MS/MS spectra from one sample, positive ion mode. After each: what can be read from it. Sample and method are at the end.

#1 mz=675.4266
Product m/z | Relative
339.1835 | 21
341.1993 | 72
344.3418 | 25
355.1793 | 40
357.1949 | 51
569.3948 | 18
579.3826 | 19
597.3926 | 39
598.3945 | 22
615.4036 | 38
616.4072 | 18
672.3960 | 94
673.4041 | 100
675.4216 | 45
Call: Ion formula probably C42H59O7+. A better scan would help confirm this. Elutes at 404 s.

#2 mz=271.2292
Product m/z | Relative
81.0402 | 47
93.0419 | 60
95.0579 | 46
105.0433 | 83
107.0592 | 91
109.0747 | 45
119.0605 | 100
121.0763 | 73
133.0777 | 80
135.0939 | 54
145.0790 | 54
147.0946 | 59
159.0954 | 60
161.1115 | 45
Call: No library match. Formula: undetermined. Elutes at 415 s.

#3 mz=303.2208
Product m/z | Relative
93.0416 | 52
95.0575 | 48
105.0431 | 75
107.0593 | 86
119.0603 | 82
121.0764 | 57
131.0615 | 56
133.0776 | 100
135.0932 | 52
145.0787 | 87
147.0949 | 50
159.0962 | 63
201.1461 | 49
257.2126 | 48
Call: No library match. Formula: undetermined. Elutes at 406 s.

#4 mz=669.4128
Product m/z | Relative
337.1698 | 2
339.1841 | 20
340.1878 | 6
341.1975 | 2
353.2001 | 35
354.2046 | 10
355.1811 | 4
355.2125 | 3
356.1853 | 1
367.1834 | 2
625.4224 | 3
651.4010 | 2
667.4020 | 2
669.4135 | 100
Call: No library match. Ranked ion formulas (unconfirmed): C38H57N2O8+ (score 0.47, explains 82%). Elutes at 426 s.

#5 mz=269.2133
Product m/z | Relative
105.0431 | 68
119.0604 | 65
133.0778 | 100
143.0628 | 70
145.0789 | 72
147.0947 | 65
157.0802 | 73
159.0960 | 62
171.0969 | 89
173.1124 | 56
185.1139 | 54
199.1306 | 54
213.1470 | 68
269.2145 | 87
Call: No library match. Formula: undetermined. Elutes at 439 s.

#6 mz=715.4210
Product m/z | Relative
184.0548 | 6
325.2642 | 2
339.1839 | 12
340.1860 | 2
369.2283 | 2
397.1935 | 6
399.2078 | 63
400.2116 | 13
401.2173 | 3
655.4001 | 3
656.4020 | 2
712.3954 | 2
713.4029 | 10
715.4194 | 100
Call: Ion formula probably C42H60NaO8+. This ion alone may not settle the call. Elutes at 406 s.

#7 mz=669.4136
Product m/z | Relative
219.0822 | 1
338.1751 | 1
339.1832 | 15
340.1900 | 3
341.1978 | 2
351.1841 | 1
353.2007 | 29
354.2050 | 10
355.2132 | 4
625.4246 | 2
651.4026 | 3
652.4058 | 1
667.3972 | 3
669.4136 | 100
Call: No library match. Ranked ion formulas (unconfirmed): C38H57N2O8+ (score 0.44, explains 83%). Elutes at 442 s.

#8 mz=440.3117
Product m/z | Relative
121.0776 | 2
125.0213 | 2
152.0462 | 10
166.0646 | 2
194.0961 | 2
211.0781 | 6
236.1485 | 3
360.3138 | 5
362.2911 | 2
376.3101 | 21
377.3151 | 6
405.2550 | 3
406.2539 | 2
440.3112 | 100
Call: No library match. Formula: undetermined. Elutes at 420 s.

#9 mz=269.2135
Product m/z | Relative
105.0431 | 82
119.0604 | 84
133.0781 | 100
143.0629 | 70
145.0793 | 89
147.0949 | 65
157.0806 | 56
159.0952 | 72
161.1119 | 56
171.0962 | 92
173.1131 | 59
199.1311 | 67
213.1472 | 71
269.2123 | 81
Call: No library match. Formula: undetermined. Elutes at 440 s.

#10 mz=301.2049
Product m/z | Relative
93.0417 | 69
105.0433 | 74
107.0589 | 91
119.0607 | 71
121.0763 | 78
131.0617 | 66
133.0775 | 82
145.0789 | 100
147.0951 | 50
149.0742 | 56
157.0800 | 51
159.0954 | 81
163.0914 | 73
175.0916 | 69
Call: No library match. Formula: undetermined. Elutes at 411 s.

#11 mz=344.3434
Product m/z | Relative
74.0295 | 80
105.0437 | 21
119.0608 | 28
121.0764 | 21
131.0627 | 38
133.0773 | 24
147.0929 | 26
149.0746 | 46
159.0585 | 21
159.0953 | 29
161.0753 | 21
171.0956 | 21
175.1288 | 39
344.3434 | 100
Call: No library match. Formula: undetermined. Small ions: 121.0764 C7H9N2+, 119.0608 C7H7N2+. Elutes at 409 s.

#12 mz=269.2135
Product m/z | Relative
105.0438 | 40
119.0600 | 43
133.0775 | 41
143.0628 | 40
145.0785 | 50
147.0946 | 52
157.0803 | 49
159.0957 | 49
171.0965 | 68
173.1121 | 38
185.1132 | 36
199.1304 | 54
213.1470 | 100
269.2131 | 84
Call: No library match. Formula: undetermined. Elutes at 437 s.

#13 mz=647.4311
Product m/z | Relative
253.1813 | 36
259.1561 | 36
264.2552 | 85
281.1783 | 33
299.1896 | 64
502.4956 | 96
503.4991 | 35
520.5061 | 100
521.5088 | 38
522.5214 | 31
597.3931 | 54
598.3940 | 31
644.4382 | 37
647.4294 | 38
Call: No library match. Formula: undetermined. Elutes at 442 s.

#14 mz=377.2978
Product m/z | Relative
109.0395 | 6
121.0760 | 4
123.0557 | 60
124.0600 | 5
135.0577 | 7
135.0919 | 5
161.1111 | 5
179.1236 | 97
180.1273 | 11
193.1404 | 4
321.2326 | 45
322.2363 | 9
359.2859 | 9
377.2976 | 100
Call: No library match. Formula: undetermined. Small ions: 135.0919 C8H11N2+, 123.0557 C6H7N2O+, 109.0395 C5H5N2O+. Elutes at 417 s.

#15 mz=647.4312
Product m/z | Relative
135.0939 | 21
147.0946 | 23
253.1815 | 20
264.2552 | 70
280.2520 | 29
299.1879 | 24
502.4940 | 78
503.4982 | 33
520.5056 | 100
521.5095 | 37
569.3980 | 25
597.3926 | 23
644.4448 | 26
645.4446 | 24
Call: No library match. Formula: undetermined. Elutes at 425 s.

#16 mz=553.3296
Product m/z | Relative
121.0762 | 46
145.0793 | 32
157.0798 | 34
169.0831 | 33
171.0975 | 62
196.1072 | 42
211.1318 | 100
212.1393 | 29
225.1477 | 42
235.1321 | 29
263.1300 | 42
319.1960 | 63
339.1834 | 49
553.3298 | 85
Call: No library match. Formula: undetermined. Small ions: 121.0762 C7H9N2+. Elutes at 422 s.

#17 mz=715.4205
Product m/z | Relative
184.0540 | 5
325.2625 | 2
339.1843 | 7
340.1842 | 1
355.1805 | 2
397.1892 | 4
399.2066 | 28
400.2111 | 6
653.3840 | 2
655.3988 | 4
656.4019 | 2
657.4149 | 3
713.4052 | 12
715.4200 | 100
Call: Ion formula probably C42H60NaO8+. This ion alone may not settle the call. Elutes at 409 s.

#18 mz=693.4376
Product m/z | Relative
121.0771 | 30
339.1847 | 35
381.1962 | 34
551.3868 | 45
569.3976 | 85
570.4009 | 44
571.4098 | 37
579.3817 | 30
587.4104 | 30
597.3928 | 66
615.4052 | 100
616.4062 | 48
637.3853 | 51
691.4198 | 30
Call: Ion formula probably C42H61O8+. Elutes at 408 s.

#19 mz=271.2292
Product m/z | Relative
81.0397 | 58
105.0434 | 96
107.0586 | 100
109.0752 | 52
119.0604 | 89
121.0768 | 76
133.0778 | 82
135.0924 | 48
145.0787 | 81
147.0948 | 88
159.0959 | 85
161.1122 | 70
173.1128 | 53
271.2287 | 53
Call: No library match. Formula: undetermined. Elutes at 423 s.

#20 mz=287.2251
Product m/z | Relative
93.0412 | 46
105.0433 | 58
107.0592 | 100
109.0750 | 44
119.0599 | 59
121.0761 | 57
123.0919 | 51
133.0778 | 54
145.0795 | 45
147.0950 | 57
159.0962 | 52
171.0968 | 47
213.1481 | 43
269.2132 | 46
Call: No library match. Formula: undetermined. Precursor loses H2O to 269.2132. Small ions: 123.0919 C7H11N2+, 121.0761 C7H9N2+. Elutes at 433 s.

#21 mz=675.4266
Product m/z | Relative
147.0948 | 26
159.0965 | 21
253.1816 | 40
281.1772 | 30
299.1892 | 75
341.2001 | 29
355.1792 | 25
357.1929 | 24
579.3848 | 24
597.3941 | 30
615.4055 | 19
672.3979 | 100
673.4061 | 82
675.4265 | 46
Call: Ion formula probably C42H59O7+. A better scan would help confirm this. Elutes at 416 s.

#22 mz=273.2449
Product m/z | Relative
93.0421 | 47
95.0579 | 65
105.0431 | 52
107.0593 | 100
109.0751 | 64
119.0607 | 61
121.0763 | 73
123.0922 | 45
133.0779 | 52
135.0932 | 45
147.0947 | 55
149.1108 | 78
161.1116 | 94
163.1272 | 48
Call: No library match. Formula: undetermined. Elutes at 444 s.

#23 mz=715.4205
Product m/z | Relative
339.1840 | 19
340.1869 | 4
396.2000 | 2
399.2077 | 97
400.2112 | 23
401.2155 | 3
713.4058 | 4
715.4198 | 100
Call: Ion formula probably C42H60NaO8+. This ion alone may not settle the call. Elutes at 404 s.

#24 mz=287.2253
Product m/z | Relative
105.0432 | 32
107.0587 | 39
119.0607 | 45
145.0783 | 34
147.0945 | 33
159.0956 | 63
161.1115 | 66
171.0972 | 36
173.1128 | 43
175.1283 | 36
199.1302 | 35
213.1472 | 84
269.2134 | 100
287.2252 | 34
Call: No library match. Formula: undetermined. Precursor loses H2O to 269.2134. Small ions: 119.0607 C7H7N2+. Elutes at 423 s.

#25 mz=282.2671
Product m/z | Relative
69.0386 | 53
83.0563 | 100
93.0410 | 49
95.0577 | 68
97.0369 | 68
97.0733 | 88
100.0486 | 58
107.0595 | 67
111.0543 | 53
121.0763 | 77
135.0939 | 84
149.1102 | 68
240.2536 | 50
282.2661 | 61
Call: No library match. Formula: undetermined. Elutes at 428 s.

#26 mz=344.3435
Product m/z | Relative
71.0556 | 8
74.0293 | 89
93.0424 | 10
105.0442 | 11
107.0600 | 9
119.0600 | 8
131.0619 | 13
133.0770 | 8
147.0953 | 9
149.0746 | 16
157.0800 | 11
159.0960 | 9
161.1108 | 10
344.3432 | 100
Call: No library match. Formula: undetermined. Small ions: 119.0600 C7H7N2+, 107.0600 C6H7N2+, 105.0442 C6H5N2+. Elutes at 407 s.

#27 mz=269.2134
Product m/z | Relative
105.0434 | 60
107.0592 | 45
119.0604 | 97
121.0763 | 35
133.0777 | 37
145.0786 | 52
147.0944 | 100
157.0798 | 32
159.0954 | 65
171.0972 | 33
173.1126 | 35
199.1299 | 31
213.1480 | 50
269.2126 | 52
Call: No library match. Formula: undetermined. Elutes at 427 s.

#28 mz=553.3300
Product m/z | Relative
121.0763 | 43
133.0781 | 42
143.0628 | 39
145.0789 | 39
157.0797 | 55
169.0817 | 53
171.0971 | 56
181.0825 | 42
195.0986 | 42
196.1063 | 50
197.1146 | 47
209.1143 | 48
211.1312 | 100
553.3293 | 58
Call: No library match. Formula: undetermined. Small ions: 121.0763 C7H9N2+. Elutes at 412 s.

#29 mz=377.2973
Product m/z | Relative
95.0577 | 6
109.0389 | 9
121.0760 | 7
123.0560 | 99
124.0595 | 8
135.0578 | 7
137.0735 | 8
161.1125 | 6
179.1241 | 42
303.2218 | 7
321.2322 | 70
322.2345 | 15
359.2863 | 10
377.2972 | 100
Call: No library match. Formula: undetermined. Small ions: 121.0760 C7H9N2+. Elutes at 420 s.

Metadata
Organism or sample type: Sarcophyton glaucum
Mass spectrometer: maXis
Run details: extract: dichloromethane-methanol (1:1); latitude and longitude as deposited: 6.98 N, 134.22 E; strain: S. glaucum clade F; setting: Peleliu; method: C18 reverse phase, ESI positive, maXis; material: soft coral crude extract
Data set: Sarcophyton coral samples from Palau
